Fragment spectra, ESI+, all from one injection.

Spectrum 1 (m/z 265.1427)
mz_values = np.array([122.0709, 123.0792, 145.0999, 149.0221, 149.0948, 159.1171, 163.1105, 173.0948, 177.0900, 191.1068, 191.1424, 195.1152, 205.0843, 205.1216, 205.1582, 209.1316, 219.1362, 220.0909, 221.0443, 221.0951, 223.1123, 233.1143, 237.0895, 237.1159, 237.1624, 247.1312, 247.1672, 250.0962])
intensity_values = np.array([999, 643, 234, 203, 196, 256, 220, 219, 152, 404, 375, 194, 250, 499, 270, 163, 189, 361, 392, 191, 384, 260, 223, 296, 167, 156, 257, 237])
Precursor loses H2O to 247.1312, CH2O2 to 219.1362, C2H4O2 to 205.1216, C2H2O3 to 191.1424. By mass alone: 122.0709 C6H8N3+. No confident formula. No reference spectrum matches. Elutes at 12.7 min.

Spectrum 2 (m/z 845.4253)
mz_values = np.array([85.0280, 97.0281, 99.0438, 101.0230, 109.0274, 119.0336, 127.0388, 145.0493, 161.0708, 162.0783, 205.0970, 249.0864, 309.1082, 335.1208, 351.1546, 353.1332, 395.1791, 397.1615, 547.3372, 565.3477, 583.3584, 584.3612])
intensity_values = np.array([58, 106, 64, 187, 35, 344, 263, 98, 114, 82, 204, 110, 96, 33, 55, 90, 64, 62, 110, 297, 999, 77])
By mass alone: 145.0493 C6H9O4+, 127.0388 C6H7O3+, 119.0336 C4H7O4+, 101.0230 C4H5O3+, 99.0438 C5H7O2+, 97.0281 C5H5O2+, 85.0280 C4H5O2+. No confident formula. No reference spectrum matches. Elutes at 12.8 min.

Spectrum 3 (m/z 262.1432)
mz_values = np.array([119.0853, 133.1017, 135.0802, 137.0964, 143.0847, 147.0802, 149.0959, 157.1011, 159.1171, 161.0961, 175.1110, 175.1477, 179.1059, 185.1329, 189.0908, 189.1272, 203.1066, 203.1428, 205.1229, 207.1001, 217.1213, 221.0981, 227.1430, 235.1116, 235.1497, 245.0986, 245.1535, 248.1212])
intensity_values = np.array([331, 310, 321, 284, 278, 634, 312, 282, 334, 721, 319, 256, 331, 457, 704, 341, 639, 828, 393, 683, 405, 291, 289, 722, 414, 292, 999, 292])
Tentative composition C15H20NO3+. (p = 0.59). Elutes at 12.9 min.
Annotated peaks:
217.1213 C14H17O2+
205.1229 C13H17O2+
203.1428 C14H19O+
203.1066 C13H15O2+
189.1272 C13H17O+
189.0908 C12H13O2+
185.1329 C14H17+
179.1059 C11H15O2+
175.1477 C13H19+
175.1110 C12H15O+
161.0961 C11H13O+
159.1171 C12H15+
157.1011 C12H13+
149.0959 C10H13O+
147.0802 C10H11O+
143.0847 C11H11+
137.0964 C9H13O+
135.0802 C9H11O+
133.1017 C10H13+
119.0853 C9H11+

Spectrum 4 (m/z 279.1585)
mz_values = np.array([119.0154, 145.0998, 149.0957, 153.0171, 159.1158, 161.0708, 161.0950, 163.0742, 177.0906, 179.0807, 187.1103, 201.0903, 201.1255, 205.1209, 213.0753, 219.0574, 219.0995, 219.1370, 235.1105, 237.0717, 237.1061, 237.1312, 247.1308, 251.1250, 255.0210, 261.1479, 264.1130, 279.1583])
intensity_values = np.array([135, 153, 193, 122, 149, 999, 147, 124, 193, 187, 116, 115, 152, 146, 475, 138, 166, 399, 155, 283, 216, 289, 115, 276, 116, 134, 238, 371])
Composition C16H23O4+; not identified further. A better scan would help confirm this. Elutes at 12.9 min.

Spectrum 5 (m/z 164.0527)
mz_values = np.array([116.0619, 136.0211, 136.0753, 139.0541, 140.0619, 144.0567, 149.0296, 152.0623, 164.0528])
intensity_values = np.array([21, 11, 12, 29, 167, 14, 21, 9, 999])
No confident formula. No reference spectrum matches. Elutes at 13.0 min.

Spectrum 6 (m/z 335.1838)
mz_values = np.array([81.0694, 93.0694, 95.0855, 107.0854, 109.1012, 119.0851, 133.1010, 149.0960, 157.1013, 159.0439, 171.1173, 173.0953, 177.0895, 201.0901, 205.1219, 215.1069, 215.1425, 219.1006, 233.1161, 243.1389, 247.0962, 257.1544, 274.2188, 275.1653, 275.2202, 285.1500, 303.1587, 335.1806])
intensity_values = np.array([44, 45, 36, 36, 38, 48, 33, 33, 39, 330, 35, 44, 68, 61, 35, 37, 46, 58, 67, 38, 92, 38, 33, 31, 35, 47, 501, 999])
By mass alone: 173.0953 C12H13O+, 157.1013 C12H13+, 149.0960 C10H13O+, 133.1010 C10H13+, 119.0851 C9H11+, 109.1012 C8H13+, 107.0854 C8H11+, 95.0855 C7H11+, 93.0694 C7H9+, 81.0694 C6H9+. Formula candidates: C19H27O5+ 0.38. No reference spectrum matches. Elutes at 13.4 min.

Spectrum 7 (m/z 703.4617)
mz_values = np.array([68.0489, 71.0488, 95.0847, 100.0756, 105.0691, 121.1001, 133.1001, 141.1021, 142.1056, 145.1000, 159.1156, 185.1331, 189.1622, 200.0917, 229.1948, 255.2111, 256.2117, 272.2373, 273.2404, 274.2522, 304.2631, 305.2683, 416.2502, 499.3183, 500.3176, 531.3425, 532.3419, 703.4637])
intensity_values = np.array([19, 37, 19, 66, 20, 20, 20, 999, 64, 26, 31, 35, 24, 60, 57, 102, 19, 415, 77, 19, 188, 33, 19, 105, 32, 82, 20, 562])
By mass alone: 141.1021 C7H13N2O+, 100.0756 C5H10NO+. No confident formula. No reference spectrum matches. Elutes at 13.7 min.

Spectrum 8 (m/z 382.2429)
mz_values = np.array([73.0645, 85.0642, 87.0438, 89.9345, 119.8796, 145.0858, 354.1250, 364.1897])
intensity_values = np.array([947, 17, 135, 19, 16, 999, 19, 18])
Formula candidates: C17H36NO8+ 0.88. If right, neutral C17H32O8, [M+NH4]+. Assuming C17H36NO8+: main product ions: 145.0858 C7H13O3+, 87.0438 C4H7O2+, 73.0645 C4H9O+. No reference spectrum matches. Elutes at 13.8 min.

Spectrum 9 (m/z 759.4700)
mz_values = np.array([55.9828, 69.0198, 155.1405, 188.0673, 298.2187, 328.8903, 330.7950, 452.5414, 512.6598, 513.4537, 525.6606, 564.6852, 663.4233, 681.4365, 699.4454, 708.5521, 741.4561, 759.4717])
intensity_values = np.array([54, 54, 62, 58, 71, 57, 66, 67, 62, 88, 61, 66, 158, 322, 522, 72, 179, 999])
Tentative composition C42H65N2O10+. The selected precursor is its M+2 isotope peak. (p = 0.73). Elutes at 13.8 min.

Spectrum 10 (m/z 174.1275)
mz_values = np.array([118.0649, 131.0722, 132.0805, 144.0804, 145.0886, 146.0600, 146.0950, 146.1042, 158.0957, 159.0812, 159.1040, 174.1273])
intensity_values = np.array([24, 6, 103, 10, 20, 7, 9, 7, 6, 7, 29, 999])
Likely 2,2,4-Trimethyl-1,2-dihydroquinoline, CC1=CC(C)(C)Nc2ccccc21 (C12H15N, [M+H]+). (p = 0.86). Elutes at 13.9 min.
Annotated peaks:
174.1273 C12H16N+ (precursor)
159.1040 C11H13N+•
158.0957 C11H12N+
145.0886 C10H11N+•
144.0804 C10H10N+
132.0805 C9H10N+
118.0649 C8H8N+
Structure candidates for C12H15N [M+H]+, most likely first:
2,2,4-Trimethyl-1,2-dihydroquinoline, CC1=CC(C)(C)Nc2ccccc21 0.86
none of these 0.14

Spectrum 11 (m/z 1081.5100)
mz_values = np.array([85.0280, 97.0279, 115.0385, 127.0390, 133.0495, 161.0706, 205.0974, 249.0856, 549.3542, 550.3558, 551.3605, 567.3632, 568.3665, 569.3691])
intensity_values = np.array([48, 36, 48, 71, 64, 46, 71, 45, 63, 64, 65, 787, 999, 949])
By mass alone: 133.0495 C5H9O4+, 127.0390 C6H7O3+. No confident formula. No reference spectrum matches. Elutes at 13.9 min.

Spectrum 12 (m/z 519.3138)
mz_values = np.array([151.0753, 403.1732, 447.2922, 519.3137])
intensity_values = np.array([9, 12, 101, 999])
Tentative composition C24H48NaO10+. (p = 0.62). Elutes at 14.2 min.
Annotated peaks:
519.3137 C24H48NaO10+ (precursor)
447.2922 C21H44NaO8+
151.0753 C9H11O2+

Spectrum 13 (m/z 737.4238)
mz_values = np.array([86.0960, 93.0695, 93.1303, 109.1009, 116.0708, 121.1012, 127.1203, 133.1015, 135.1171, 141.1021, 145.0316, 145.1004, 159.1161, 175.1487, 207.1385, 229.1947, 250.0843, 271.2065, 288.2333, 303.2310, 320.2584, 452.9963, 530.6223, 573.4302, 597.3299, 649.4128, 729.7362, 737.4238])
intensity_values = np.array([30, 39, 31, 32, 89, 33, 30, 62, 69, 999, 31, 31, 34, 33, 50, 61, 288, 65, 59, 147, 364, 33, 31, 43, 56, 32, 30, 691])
By mass alone: 141.1021 C7H13N2O+, 135.1171 C10H15+, 116.0708 C5H10NO2+. No confident formula. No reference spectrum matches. Elutes at 14.4 min.

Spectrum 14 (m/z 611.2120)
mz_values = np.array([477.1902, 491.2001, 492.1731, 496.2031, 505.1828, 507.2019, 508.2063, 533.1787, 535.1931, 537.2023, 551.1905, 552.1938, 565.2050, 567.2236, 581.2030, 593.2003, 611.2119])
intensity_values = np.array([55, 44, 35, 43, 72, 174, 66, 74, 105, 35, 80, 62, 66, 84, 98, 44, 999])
Precursor loses H2O to 593.2003, CH2O2 to 565.2050, C2H4O2 to 551.1905. No confident formula. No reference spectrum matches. Elutes at 14.6 min.

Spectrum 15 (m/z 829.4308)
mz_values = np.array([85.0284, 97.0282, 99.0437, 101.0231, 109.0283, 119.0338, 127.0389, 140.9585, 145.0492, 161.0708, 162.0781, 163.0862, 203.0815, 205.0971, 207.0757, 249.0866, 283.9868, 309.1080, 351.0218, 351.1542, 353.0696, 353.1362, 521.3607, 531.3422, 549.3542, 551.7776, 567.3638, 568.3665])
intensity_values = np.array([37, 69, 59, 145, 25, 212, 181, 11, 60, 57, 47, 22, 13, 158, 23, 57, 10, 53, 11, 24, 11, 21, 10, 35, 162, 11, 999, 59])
By mass alone: 145.0492 C6H9O4+, 127.0389 C6H7O3+, 119.0338 C4H7O4+, 101.0231 C4H5O3+, 99.0437 C5H7O2+, 97.0282 C5H5O2+. No confident formula. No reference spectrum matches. Elutes at 14.8 min.

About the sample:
Source given for the study: environmental samples
Mass spectrometer: Q Exactive
Preparation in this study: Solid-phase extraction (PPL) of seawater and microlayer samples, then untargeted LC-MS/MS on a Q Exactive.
This injection: extract: solid-phase extraction (PPL); material: dissolved organic matter; setting: seaspray mesocosm
Dataset: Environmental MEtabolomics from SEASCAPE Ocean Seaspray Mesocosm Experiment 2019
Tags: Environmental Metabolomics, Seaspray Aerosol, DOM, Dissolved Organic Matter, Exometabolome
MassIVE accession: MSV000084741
